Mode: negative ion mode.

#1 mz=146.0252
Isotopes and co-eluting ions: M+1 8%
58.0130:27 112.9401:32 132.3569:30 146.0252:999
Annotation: Composition C8H4NO2-; not identified further. This scan alone may not settle the call. Eluted at 0.5 min. Energy setting: 40.

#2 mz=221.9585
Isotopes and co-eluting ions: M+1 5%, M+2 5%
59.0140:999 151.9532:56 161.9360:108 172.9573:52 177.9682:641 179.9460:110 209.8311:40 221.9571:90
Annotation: Precursor loses CO2 to 177.9682. Eluted at 0.6 min. Energy setting: 40.

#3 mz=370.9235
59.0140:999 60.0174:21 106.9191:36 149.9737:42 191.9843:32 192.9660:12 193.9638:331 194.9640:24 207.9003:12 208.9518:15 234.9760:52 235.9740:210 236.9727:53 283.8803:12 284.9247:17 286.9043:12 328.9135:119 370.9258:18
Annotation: Reads as inorganic or metal-containing ion. Eluted at 0.6 min. Energy setting: 40.

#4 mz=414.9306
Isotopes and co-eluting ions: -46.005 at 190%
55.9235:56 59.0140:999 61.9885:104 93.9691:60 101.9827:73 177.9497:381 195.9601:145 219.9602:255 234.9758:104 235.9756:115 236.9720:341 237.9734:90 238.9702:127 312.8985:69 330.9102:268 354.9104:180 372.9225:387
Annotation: Reads as inorganic or metal-containing ion. Eluted at 0.6 min. Energy setting: 40.

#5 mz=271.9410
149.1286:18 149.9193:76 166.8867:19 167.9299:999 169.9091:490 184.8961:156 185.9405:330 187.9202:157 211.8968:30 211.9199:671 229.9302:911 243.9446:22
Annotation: Reads as inorganic or metal-containing ion. Eluted at 0.6 min. Energy setting: 40.

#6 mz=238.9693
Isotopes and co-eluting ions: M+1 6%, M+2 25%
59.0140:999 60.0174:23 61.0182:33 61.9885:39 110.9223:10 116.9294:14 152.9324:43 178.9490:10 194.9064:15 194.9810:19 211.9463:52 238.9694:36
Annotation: Candidate ion formulas, none certain: C6H7O6S2- (score 0.29, explains 56%). Eluted at 0.6 min. Energy setting: 40.

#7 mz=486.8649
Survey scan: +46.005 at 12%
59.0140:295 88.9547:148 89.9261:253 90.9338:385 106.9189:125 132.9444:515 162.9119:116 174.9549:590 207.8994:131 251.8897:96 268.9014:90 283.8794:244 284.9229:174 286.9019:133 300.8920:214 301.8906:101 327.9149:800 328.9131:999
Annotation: Reads as inorganic or metal-containing ion. Eluted at 0.6 min. Energy setting: 40.

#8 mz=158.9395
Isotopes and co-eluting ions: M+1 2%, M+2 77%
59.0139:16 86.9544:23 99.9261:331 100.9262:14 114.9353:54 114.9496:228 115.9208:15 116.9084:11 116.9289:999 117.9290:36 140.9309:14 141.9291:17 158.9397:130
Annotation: Reads as inorganic or metal-containing ion. Eluted at 0.6 min. Energy setting: 40.

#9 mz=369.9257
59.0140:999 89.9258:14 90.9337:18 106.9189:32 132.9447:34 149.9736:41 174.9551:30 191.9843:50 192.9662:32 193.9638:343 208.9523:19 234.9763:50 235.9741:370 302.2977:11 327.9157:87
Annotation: Reads as inorganic or metal-containing ion. Eluted at 0.6 min. Energy setting: 40.

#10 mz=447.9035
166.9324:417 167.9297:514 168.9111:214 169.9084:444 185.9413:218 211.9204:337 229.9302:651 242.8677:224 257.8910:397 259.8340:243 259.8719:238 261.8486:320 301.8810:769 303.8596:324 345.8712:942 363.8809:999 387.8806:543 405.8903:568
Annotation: Reads as inorganic or metal-containing ion. Eluted at 0.6 min. Energy setting: 40.

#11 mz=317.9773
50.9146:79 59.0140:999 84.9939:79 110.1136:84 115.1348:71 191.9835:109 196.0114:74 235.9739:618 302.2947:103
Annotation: Reads as salt cluster ion (C6H11NO8PNaK-). This scan alone may not settle the call. Eluted at 0.6 min. Energy setting: 40.

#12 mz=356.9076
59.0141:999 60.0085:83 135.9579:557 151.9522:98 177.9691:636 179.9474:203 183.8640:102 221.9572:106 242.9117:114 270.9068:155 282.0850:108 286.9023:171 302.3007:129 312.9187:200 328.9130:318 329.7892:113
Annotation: Reads as inorganic or metal-containing ion. Eluted at 0.6 min. Energy setting: 40.

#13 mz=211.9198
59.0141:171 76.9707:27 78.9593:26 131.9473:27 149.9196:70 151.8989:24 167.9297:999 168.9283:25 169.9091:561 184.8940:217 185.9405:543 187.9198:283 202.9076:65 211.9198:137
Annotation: Reads as inorganic or metal-containing ion. Eluted at 0.6 min. Energy setting: 40.

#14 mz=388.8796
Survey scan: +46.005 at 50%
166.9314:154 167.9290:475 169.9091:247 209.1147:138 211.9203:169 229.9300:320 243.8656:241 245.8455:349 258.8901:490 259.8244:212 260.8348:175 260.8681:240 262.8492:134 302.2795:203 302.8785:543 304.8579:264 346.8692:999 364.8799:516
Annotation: Reads as inorganic or metal-containing ion. Eluted at 0.6 min. Energy setting: 40.

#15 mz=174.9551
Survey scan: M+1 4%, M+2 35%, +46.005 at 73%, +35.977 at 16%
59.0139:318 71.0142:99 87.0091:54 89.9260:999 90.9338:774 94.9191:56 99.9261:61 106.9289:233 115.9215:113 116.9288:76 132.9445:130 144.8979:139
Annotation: Reads as inorganic or metal-containing ion. Eluted at 0.6 min. Energy setting: 40.

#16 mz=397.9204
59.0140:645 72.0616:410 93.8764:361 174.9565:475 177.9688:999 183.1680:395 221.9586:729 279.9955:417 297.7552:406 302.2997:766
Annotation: Reads as inorganic or metal-containing ion. This scan alone may not settle the call. Eluted at 0.6 min. Energy setting: 40.

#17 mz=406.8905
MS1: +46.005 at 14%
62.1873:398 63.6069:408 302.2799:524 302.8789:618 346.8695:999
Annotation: Reads as inorganic or metal-containing ion. Eluted at 0.6 min. Energy setting: 40.

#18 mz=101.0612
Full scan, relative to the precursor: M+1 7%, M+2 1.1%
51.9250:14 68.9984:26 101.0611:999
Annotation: Best ion formula, uncertain: C5H9O2-. This scan alone may not settle the call. Eluted at 0.6 min. Energy setting: 40.

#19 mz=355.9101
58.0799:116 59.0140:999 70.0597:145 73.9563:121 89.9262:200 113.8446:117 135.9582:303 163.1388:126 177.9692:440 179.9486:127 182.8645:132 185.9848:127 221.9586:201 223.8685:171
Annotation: Reads as inorganic or metal-containing ion. Eluted at 0.6 min. Energy setting: 40.

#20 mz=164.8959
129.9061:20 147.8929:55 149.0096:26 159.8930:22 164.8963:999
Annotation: Reads as inorganic or metal-containing ion. Eluted at 0.6 min. Energy setting: 40.

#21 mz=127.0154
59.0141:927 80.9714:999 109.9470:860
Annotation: Best ion formula, uncertain: C4H3N2O3-. The spectrum may be mixed. Eluted at 0.6 min. Energy setting: 40.

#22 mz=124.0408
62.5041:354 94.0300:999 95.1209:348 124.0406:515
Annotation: C6H6NO2-; most likely C6H7NO2 as [M-H]-. No structure assigned. This scan alone may not settle the call. Eluted at 0.6 min. Energy setting: 40.
Peak formulas, by exact mass: 124.0406 C6H6NO2- precursor; 94.0300 C5H4NO- (loss of CH2O)
Candidates for C6H7NO2 [M-H]-, with the chance of each: 5-(hydroxymethyl)-1H-pyrrole-2-carbaldehyde, O=Cc1ccc(CO)[nH]1, p=0.23; 3-Hydroxypyridine-2-methanol, OCc1ncccc1O, p=0.04; 4-(hydroxymethyl)-1H-pyrrole-2-carbaldehyde, O=Cc1cc(CO)c[nH]1, p=0.03; other, p=0.70

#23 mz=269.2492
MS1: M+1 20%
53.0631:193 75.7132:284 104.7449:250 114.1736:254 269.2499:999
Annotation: Best ion formula, uncertain: C17H33O2-. This scan alone may not settle the call. Eluted at 0.6 min. Energy setting: 40.

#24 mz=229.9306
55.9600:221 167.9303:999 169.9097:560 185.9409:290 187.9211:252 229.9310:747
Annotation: Reads as inorganic or metal-containing ion. Eluted at 0.6 min. Energy setting: 40.

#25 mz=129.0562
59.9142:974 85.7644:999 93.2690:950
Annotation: Best ion formula, uncertain: C6H9O3-. This scan alone may not settle the call. Some main peaks are unassigned, so the spectrum may be mixed. Eluted at 0.7 min. Energy setting: 40.

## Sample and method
Organism or sample type: Mus musculus
Mass spectrometer: Thermo Q Exactive HF hybrid Orbitrap
Genotype: wild type
Strain: C57 (wild-type control for Shank3b)
Material: anterior cingulate cortex
Run details: chromatography: Reversed phase; Thermo Hypersil GOLD aQ (100 x 2.1mm,1.9um); sample source: Anterior Cingulate Cortex; treatment: WT
Project: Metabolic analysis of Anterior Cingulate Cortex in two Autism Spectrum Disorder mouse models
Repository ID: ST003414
